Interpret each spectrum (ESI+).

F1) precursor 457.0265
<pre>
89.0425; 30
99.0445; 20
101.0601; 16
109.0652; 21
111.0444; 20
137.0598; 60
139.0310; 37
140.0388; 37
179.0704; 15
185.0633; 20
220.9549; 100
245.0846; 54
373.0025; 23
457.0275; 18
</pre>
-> By mass alone: 111.0444 C6H7O2+, 109.0652 C7H9O+, 101.0601 C5H9O2+, 99.0445 C5H7O2+. tR 353 s.

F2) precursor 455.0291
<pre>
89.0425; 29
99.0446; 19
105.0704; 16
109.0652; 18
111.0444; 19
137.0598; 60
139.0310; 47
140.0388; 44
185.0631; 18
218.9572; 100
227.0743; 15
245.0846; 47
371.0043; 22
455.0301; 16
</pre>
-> By mass alone: 111.0444 C6H7O2+, 109.0652 C7H9O+, 105.0704 C8H9+, 99.0446 C5H7O2+. tR 354 s.

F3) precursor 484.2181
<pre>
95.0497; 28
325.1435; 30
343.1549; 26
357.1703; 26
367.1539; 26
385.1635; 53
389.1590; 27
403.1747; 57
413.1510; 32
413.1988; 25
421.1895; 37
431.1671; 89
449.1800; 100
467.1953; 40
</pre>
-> C23H34NO10+; most likely C23H30O10 as [M+NH4]+. No structure assigned. tR 357 s.

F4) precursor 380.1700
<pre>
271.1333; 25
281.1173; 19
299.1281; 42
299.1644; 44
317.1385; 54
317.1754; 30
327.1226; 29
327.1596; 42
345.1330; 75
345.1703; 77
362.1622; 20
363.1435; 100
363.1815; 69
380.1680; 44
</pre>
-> C19H26NO7+; most likely C19H22O7 as [M+NH4]+. No structure assigned. tR 357 s.

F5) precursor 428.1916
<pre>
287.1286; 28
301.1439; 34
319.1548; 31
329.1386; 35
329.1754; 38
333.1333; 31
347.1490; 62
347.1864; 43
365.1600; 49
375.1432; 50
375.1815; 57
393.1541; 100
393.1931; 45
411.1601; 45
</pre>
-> C20H30NO9+; most likely C20H26O9 as [M+NH4]+. No structure assigned. Confidence 0.95. tR 360 s.
Assigned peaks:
  287.1286 C17H19O4+
  301.1439 C18H21O4+
  319.1548 C18H23O5+
  329.1386 C19H21O5+ loss of CH9NO4
  333.1333 C18H21O6+ loss of C2H9NO3
  347.1490 C19H23O6+ loss of CH7NO3
  365.1600 C19H25O7+ loss of CH5NO2

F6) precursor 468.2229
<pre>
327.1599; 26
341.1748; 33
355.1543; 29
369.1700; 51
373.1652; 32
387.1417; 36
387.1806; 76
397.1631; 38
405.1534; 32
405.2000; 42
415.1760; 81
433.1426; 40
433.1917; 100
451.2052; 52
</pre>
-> Ion formula C23H34NO9+; adduct and structure open. Confidence 0.99. tR 363 s.
Assigned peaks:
  327.1599 C20H23O4+
  341.1748 C21H25O4+
  355.1543 C21H23O5+
  369.1700 C22H25O5+ loss of CH9NO4
  373.1652 C21H25O6+ loss of C2H9NO3
  387.1806 C22H27O6+ loss of CH7NO3
  405.2000 C18H31NO9+•
  415.1760 C23H27O7+ loss of 2 H2O + NH3

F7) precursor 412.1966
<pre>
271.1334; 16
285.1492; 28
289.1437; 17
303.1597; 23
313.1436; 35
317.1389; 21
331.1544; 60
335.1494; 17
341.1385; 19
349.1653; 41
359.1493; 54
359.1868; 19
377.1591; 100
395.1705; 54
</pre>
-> C20H30NO8+; most likely C20H26O8 as [M+NH4]+. No structure assigned. Confidence 0.99. tR 365 s.
Assigned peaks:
  271.1334 C17H19O3+
  285.1492 C18H21O3+
  289.1437 C17H21O4+
  303.1597 C18H23O4+
  313.1436 C19H21O4+ loss of CH9NO4
  317.1389 C18H21O5+ loss of C2H9NO3
  331.1544 C19H23O5+ loss of CH7NO3
  335.1494 C18H23O6+ loss of C2H7NO2
  341.1385 C20H21O5+ loss of H9NO3
  349.1653 C19H25O6+ loss of CH5NO2
  359.1493 C20H23O6+ loss of 2 H2O + NH3
  395.1705 C20H27O8+ loss of NH3

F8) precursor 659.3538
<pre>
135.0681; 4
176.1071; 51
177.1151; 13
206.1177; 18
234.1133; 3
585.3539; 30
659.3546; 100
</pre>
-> Ranked ion formulas (unconfirmed): C35H51N2O10+ (score 0.31, explains 95%). Losses from the precursor: C2H2O3 to 585.3539. tR 365 s.

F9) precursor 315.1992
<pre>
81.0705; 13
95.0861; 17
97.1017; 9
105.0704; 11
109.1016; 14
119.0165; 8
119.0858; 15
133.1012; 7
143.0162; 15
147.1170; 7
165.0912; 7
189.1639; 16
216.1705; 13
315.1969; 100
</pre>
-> Ranked ion formulas (unconfirmed): C17H31O3S+ (score 0.86, explains 94%). Assuming C17H31O3S+: peaks explained: 189.1639 C14H21+, 165.0912 C10H13O2+, 147.1170 C11H15+, 143.0162 C6H7O2S+, 119.0858 C9H11+, 119.0165 C4H7O2S+, 109.1016 C8H13+, 105.0704 C8H9+, 97.1017 C7H13+, 95.0861 C7H11+, 81.0705 C6H9+. tR 367 s.

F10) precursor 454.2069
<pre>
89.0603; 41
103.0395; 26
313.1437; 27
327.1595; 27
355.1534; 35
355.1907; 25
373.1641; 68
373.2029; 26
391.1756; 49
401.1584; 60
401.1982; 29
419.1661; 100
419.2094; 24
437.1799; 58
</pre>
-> C22H32NO9+; most likely C22H28O9 as [M+NH4]+. No structure assigned. Confidence 0.96. tR 368 s.
Assigned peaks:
  89.0603 C4H9O2+
  103.0395 C4H7O3+
  313.1437 C19H21O4+
  327.1595 C20H23O4+
  391.1756 C21H27O7+ loss of CH5NO2

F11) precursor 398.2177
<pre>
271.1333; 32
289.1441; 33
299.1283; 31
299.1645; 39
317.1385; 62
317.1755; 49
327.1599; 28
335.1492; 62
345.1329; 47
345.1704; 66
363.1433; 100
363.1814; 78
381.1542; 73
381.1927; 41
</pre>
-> C20H32NO7+; most likely C20H28O7 as [M+NH4]+. No structure assigned. Confidence 0.98. tR 372 s.
Assigned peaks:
  271.1333 C17H19O3+
  289.1441 C17H21O4+
  299.1283 C18H19O4+ loss of C2H13NO3
  299.1645 C19H23O3+ loss of CH9NO4
  317.1385 C18H21O5+ loss of C2H11NO2
  317.1755 C19H25O4+ loss of CH7NO3
  327.1599 C20H23O4+ loss of H9NO3
  335.1492 C18H23O6+ loss of C2H9NO
  345.1704 C20H25O5+ loss of 2 H2O + NH3
  363.1814 C20H27O6+ loss of H2O + NH3
  381.1927 C20H29O7+ loss of NH3

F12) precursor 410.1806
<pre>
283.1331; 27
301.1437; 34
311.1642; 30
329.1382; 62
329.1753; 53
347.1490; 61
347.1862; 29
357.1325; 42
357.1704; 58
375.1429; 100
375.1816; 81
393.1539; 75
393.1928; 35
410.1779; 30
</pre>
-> Ion formula C20H28NO8+; adduct and structure open. tR 373 s.

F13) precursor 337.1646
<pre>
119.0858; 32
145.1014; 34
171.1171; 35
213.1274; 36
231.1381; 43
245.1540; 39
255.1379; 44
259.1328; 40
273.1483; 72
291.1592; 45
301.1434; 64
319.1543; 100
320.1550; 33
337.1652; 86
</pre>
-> Losses from the precursor: H2O to 319.1543, 2 H2O to 301.1434, CH2O2 to 291.1592, CH2O2 + H2O to 273.1483. By mass alone: 171.1171 C13H15+, 119.0858 C9H11+. tR 374 s.

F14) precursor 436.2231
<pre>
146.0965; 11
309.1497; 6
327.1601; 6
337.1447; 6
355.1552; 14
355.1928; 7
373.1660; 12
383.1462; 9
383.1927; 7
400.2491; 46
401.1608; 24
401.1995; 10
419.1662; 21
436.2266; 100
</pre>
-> Best ion formula, uncertain: C25H30N3O4+. The call may need more than this one scan. tR 374 s.

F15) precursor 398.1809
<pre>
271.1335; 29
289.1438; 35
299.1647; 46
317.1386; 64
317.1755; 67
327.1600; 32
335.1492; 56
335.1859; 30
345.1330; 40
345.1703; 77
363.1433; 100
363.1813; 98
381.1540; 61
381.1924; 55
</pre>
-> C19H28NO8+; most likely C19H24O8 as [M+NH4]+. No structure assigned. Confidence 0.96. tR 380 s.
Assigned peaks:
  271.1335 C17H19O3+
  289.1438 C17H21O4+
  317.1386 C18H21O5+ loss of CH7NO3
  335.1492 C18H23O6+ loss of CH5NO2

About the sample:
Source given for the study: environmental samples
MS platform: Q Exactive
Preparation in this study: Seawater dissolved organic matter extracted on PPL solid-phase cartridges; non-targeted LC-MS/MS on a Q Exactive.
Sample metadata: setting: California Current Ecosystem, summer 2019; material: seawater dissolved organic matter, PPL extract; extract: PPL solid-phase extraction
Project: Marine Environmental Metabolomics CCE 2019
